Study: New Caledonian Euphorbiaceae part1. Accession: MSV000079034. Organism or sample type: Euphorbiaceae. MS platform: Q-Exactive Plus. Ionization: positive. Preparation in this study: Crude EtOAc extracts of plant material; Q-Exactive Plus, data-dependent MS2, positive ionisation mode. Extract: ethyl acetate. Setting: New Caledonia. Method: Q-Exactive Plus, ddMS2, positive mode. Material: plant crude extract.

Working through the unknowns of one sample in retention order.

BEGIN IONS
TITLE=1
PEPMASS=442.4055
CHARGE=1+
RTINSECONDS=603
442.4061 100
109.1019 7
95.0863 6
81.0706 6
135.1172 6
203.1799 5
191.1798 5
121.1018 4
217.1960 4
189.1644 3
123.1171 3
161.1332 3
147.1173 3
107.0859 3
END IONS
By mass alone: 161.1332 C12H17+, 123.1171 C9H15+, 109.1019 C8H13+, 107.0859 C8H11+, 95.0863 C7H11+, 81.0706 C6H9+.

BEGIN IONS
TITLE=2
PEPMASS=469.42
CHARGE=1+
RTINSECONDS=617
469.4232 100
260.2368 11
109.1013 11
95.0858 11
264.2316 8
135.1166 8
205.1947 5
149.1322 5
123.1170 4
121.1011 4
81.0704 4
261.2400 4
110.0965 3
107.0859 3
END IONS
By mass alone: 149.1322 C11H17+, 123.1170 C9H15+, 110.0965 C7H12N+, 109.1013 C8H13+, 107.0859 C8H11+, 95.0858 C7H11+, 81.0704 C6H9+.

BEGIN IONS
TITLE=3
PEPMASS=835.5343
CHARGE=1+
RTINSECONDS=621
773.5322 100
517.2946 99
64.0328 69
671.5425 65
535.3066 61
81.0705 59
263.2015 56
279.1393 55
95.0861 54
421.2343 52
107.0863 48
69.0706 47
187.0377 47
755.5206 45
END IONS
By mass alone: 107.0863 C8H11+, 95.0861 C7H11+, 81.0705 C6H9+, 69.0706 C5H9+.

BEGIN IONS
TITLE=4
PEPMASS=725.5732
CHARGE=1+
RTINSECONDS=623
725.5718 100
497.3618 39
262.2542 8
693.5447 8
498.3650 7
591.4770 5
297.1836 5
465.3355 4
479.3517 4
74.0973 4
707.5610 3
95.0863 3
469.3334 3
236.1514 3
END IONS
By mass alone: 95.0863 C7H11+, 74.0973 C4H12N+.

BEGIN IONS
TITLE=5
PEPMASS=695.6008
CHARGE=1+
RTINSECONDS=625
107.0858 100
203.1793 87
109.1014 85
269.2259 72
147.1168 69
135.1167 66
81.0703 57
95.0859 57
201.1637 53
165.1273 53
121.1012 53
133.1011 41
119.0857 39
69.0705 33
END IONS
By mass alone: 119.0857 C9H11+, 109.1014 C8H13+, 107.0858 C8H11+, 95.0859 C7H11+, 81.0703 C6H9+, 69.0705 C5H9+.

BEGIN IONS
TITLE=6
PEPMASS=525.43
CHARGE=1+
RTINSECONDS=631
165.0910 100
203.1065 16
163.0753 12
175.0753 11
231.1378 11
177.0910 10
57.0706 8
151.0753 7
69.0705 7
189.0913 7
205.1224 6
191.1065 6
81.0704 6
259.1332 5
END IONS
By mass alone: 81.0704 C6H9+, 69.0705 C5H9+, 57.0706 C4H9+.

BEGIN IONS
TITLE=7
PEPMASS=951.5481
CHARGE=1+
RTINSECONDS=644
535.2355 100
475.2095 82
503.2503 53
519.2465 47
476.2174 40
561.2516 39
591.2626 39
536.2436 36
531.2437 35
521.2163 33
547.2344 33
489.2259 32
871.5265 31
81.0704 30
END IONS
By mass alone: 81.0704 C6H9+.

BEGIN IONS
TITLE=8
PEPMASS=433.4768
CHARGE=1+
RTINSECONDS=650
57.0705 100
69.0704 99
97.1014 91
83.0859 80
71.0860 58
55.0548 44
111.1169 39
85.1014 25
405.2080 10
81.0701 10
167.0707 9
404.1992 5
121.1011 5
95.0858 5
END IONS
By mass alone: 111.1169 C8H15+, 97.1014 C7H13+, 85.1014 C6H13+, 83.0859 C6H11+, 81.0701 C6H9+, 71.0860 C5H11+, 69.0704 C5H9+, 57.0705 C4H9+, 55.0548 C4H7+.

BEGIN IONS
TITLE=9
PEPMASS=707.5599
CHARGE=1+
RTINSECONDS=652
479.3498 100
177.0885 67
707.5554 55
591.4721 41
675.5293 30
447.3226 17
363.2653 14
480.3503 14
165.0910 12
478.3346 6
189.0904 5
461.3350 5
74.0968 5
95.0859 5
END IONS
By mass alone: 95.0859 C7H11+, 74.0968 C4H12N+.
